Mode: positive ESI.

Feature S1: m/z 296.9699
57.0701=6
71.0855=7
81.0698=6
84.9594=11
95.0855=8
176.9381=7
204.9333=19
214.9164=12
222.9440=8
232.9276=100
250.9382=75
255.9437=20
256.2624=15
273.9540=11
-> Reads as inorganic or metal-containing ion. (p = 0.80). Elutes at 3.5 min.

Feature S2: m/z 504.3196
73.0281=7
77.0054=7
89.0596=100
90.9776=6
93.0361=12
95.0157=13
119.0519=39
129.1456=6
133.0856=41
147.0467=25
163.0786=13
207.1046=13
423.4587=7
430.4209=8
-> Fragments with one fitting formula: 133.0856 C6H13O3+, 89.0596 C4H9O2+, 73.0281 C3H5O2+. Elutes at 4.0 min.

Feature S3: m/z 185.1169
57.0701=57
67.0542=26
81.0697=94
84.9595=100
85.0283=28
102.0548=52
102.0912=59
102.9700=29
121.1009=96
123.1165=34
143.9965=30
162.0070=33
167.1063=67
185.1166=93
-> Ion C10H17O3+, likely [M+H]+ of C10H16O3; structure open. (p = 0.95). Elutes at 3.7 min.
Annotated peaks: 185.1166: precursor | 167.1063: C10H15O2+ (H2O lost) | 123.1165: C9H15+ (CH2O3 lost) | 121.1009: C9H13+ (CH2O2 + H2O lost) | 85.0283: C4H5O2+ | 81.0697: C6H9+ | 67.0542: C5H7+ | 57.0701: C4H9+

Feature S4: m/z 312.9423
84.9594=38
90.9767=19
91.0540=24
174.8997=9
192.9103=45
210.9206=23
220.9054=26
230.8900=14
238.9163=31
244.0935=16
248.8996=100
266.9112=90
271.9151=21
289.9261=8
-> Reads as inorganic or metal-containing ion. (p = 0.80). Elutes at 3.7 min.

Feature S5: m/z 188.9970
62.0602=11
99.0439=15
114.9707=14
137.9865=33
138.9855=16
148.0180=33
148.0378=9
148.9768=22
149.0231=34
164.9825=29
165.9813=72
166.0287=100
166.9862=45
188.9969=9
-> No annotation. Elutes at 3.6 min.

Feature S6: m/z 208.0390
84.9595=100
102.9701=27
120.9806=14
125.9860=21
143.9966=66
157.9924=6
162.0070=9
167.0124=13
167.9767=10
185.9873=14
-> Reads as calcium adduct ion (CaC7H10N3O2+). (p = 0.63). Elutes at 3.8 min.

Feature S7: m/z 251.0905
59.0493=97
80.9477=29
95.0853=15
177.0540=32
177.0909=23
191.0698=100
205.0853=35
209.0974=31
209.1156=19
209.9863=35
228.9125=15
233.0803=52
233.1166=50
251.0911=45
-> Ion C13H15O5+, likely [M+H]+ of C13H14O5; structure open. (p = 0.82). Elutes at 3.6 min.
Annotated peaks: 251.0911: precursor | 233.0803: C13H13O4+ (H2O lost) | 205.0853: C12H13O3+ (CH2O2 lost) | 191.0698: C11H11O3+ (C2H4O2 lost) | 177.0909: C11H13O2+ (C2H2O3 lost) | 177.0540: C10H9O3+ (C3H6O2 lost) | 95.0853: C7H11+ | 59.0493: C3H7O+

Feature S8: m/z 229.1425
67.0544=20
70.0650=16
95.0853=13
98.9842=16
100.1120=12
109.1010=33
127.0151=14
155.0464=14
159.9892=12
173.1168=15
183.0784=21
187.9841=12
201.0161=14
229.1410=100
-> Fragments with one fitting formula: 173.1168 C9H17O3+, 109.1010 C8H13+, 100.1120 C6H14N+, 95.0853 C7H11+, 70.0650 C4H8N+, 67.0544 C5H7+. Elutes at 3.6 min.

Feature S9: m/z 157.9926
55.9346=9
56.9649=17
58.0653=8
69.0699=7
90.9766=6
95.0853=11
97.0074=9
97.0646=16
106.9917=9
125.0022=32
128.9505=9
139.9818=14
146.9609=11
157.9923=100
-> Mass differences fit H2O to 139.9818. Elutes at 3.6 min.

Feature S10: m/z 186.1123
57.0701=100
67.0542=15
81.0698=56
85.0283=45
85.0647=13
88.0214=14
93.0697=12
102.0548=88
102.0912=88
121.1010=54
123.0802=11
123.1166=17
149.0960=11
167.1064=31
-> Ion C9H16NO3+, likely [M+H]+ of C9H15NO3; structure open. (p = 0.82). Elutes at 3.6 min.
Annotated peaks: 123.0802: C8H11O+ (CH5NO2 lost) | 102.0912: C5H12NO+ (C4H4O2 lost) | 102.0548: C4H8NO2+ (C5H8O lost) | 93.0697: C7H9+ (C2H7NO3 lost) | 85.0647: C5H9O+ | 85.0283: C4H5O2+ | 81.0698: C6H9+ | 67.0542: C5H7+ | 57.0701: C4H9+
Candidates for C9H15NO3 [M+H]+, with the chance of each: CC(=O)CC(=O)NC(=O)CC(C)C (in silico) (0.07) | 2-methyl-N-(3-oxobutanoyl)butanamide, CCC(C)C(=O)NC(=O)CC(C)=O (0.06) | N-(3-oxobutanoyl)pentanamide, CCCCC(=O)NC(=O)CC(C)=O (0.04) | not listed (0.83)

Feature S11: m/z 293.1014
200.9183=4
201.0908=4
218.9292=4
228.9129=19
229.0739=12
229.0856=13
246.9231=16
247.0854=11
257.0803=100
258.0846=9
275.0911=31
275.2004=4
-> [M+H]+ of C15H16O6, probably Altenuene, COc1cc(O)c2c(c1)C1=CC(O)C(O)CC1(C)OC2=O. (p = 0.79). Elutes at 3.6 min.
Annotated peaks: 275.0911: C15H15O5+ (H2O lost) | 257.0803: C15H13O4+ (2 H2O lost) | 229.0856: C14H13O3+ (CH2O2 + H2O lost) | 201.0908: C13H13O2+ (C2H4O4 lost)
Candidates for C15H16O6 [M+H]+, with the chance of each: Altenuene, COc1cc(O)c2c(c1)C1=CC(O)C(O)CC1(C)OC2=O (0.79) | not listed (0.21)

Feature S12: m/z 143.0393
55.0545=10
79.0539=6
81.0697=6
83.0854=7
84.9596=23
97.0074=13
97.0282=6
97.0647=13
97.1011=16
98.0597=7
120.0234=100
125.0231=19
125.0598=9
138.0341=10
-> Fragments with one fitting formula: 98.0597 C5H8NO+, 97.0647 C6H9O+, 81.0697 C6H9+, 79.0539 C6H7+. Elutes at 3.8 min.

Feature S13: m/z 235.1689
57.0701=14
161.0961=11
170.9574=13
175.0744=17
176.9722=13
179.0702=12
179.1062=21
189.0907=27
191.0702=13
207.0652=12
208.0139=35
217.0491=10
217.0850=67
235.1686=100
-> The ion is C15H23O2+. A better scan would help confirm this. Elutes at 3.8 min.

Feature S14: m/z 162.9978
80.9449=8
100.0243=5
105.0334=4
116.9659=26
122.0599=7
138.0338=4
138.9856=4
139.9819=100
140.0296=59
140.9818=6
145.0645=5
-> Reads as inorganic or metal-containing ion. A better scan would help confirm this. (p = 0.78). Elutes at 3.7 min.

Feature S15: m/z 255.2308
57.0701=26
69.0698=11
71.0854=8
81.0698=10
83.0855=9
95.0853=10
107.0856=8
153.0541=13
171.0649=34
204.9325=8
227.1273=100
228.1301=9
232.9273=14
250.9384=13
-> The ion is C16H31O2+. Much of the strong signal is not assigned to this ion. Elutes at 4.0 min.

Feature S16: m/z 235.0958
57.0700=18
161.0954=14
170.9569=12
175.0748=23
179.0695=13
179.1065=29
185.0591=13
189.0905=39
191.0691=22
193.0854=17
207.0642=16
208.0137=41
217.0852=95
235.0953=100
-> Ion C13H15O4+, likely [M+H]+ of C13H14O4; structure open. (p = 0.80). Elutes at 3.9 min.
Annotated peaks: 235.0953: precursor | 217.0852: C13H13O3+ (H2O lost) | 207.0642: C11H11O4+ (C2H4 lost) | 193.0854: C11H13O3+ (C2H2O lost) | 191.0691: C11H11O3+ (C2H4O lost) | 189.0905: C12H13O2+ (CH2O2 lost) | 185.0591: C12H9O2+ (CH6O2 lost) | 179.1065: C11H15O2+ (C2O2 lost) | 179.0695: C10H11O3+ (C3H4O lost) | 175.0748: C11H11O2+ (C2H4O2 lost) | 161.0954: C11H13O+ (C2H2O3 lost) | 57.0700: C4H9+

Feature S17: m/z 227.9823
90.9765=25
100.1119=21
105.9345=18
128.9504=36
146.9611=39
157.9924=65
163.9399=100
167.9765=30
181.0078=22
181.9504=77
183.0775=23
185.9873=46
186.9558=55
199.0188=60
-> Reads as iron adduct ion (FeC6H8N2O4+). (p = 0.76). Elutes at 3.6 min.

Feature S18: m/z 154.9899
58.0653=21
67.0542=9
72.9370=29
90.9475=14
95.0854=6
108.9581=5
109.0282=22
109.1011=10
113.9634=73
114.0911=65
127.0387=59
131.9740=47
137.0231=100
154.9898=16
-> Reads as iron adduct ion (FeC4H7N2O+). A better scan would help confirm this. (p = 0.91). Elutes at 4.0 min.

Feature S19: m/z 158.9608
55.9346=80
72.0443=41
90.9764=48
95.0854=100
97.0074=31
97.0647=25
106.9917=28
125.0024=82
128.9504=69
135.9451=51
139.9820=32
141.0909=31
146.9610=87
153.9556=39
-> Reads as iron adduct ion (FeC3H5NO3+). (p = 0.96). Elutes at 3.6 min.

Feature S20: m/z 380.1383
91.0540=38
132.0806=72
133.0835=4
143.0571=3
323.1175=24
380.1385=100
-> [M+H]+ of C24H17N3O2, probably Benzomalvin B, CN1C(=O)c2ccccc2-n2c(nc3ccccc3c2=O)C1=Cc1ccccc1. Class: Pyrimidodiazepines. (p = 0.73). Elutes at 4.0 min.
Annotated peaks: 380.1385: precursor | 323.1175: C22H15N2O+ (C2H3NO lost) | 132.0806: C9H10N+ | 91.0540: C7H7+ benzyl/tropylium
Candidates for C24H17N3O2 [M+H]+, with the chance of each: Benzomalvin B, CN1C(=O)c2ccccc2-n2c(nc3ccccc3c2=O)C1=Cc1ccccc1 (0.73) | not listed (0.27)

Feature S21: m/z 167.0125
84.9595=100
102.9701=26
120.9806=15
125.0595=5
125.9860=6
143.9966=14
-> Reads as inorganic or metal-containing ion. (p = 0.80). Elutes at 4.0 min.

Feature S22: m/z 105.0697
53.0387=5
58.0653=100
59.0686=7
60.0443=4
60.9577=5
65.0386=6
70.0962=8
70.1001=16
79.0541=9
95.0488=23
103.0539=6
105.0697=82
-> The ion is C8H9+. Elutes at 3.8 min.

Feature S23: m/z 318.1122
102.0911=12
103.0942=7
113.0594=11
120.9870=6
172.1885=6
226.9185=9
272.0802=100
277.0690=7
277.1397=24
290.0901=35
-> Fragments with one fitting formula: 113.0594 C6H9O2+, 102.0911 C5H12NO+. Elutes at 3.7 min.

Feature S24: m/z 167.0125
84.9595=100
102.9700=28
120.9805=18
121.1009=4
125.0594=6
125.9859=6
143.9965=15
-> Reads as inorganic or metal-containing ion. (p = 0.80). Elutes at 3.6 min.

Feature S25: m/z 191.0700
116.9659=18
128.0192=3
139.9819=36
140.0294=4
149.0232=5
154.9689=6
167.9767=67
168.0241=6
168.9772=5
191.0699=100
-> The ion is C11H11O3+. A better scan would help confirm this. Much of the strong signal is not assigned to this ion. Elutes at 3.7 min.

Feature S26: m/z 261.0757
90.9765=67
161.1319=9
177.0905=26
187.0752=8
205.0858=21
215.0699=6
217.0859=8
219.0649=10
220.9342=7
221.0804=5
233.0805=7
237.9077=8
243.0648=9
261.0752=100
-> The ion is C14H13O5+. Elutes at 3.9 min.

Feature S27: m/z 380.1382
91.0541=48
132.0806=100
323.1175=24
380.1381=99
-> [M+H]+ of C24H17N3O2, probably Benzomalvin B, CN1C(=O)c2ccccc2-n2c(nc3ccccc3c2=O)C1=Cc1ccccc1. (p = 0.72). Elutes at 3.6 min.
Annotated peaks: 380.1381: precursor | 323.1175: C22H15N2O+ (C2H3NO lost) | 132.0806: C9H10N+ | 91.0541: C7H7+ benzyl/tropylium
Candidates for C24H17N3O2 [M+H]+, with the chance of each: Benzomalvin B, CN1C(=O)c2ccccc2-n2c(nc3ccccc3c2=O)C1=Cc1ccccc1 (0.72) | not listed (0.28)

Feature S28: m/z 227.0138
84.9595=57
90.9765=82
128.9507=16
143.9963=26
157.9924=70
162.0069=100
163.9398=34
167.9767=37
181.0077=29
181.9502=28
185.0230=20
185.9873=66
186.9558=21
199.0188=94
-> Mass differences fit CO to 199.0188, CH2O2 to 181.0077. Elutes at 3.7 min.

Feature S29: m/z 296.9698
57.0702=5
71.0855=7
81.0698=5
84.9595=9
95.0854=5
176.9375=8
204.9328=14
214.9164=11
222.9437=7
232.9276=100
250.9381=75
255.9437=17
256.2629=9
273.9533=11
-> Reads as inorganic or metal-containing ion. (p = 0.80). Elutes at 3.9 min.

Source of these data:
Instrument: Q Exactive
Run type: pooled QC
Method: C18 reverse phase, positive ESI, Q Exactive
Dataset: Chemical and Genetic Fungal Diversity
